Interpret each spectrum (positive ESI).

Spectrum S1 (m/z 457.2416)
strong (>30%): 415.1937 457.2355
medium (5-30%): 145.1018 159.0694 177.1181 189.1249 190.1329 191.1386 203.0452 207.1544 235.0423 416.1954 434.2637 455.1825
Precursor loses C3H6 to 415.1937. No confident formula. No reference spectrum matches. Elutes at 2.1 min.

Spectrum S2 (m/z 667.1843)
strong (>30%): 361.0914 [C18H17O8+] 362.0980 [C18H18O8+•]
medium (5-30%): 99.0433 [C5H7O2+] 265.1141 303.0543 [C8H15O12+] 328.0609 328.0876 346.0636 [C17H14O8+•] 361.0531 [C17H13O9+] 361.1314 [C12H25O12+] 565.0898 665.2378 665.2929 667.1835 [C30H35O17+ (precursor)]
[M+H]+ of C30H34O17; a weak lead is COc1cc(-c2cc(=O)c3c(O)c(OC)c(OC4OC(COC(=O)CC(C)(O)CC(=O)O)C(O)C(O)C4O)c(OC)c3o2)ccc1O or something close to it. Elutes at 2.9 min.
Candidates for C30H34O17 [M+H]+, with the chance of each: COc1cc(-c2cc(=O)c3c(O)c(OC)c(OC(=O)CC(C)(O)CC(=O)O)c(OC)c3o2)ccc1OC1OC(CO)C(O)C(O)C1O (7%); Sudachiin B, COc1cc(-c2cc(=O)c3c(O)c(OC)c(O)c(OC)c3o2)ccc1OC1OC(COC(=O)CC(C)(O)COC=O)C(O)C(O)C1O (7%); COc1cc(-c2cc(=O)c3c(O)c(OC)c(OC4OC(COC(=O)CC(C)(O)CC(=O)O)C(O)C(O)C4O)c(OC)c3o2)ccc1O (6%); Sudachiin C, COc1cc(-c2cc(=O)c3c(O)c(OC)c(OC4OC(COC(=O)CC(C)(O)COC=O)C(O)C(O)C4O)c(OC)c3o2)ccc1O (5%); none of these (75%)

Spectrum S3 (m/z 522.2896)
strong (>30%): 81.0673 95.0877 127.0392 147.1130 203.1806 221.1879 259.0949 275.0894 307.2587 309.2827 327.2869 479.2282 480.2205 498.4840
Best ion formula, uncertain: C24H44NO11+. Elutes at 3.3 min.

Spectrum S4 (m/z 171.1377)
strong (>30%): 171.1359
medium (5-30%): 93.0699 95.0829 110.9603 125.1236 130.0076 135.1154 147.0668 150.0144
C10H19O2+; most likely C10H18O2 as [M+H]+. No structure assigned. Elutes at 4.3 min.

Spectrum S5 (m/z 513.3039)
strong (>30%): 351.2499 [C21H35O4+]
medium (5-30%): 107.0851 [C8H11+] 117.0914 [C6H13O2+] 121.1002 [C9H13+] 135.1144 149.1332 217.0717 222.1442 242.1974 259.2087 311.1573 352.2532 465.1062 495.2898 [C27H43O8+ loss of H2O]
Best ion formula, uncertain: C27H45O9+. Elutes at 5.3 min.

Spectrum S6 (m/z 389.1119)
strong (>30%): 223.0623 [C14H9NO2+•] 225.0423 299.0609 387.2210
medium (5-30%): 167.0574 [C8H9NO3+•] 168.0560 224.0635 226.0458 227.0246 262.1216 284.9929 297.0821 300.0553 371.2296
Best ion formula, uncertain: C22H17N2O5+. Elutes at 8.0 min.

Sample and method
Organism: Citrus sinensis
Mass spectrometer: maXis 4G
Sample metadata: material: leaf; extract: ethanol (100%)
Dataset: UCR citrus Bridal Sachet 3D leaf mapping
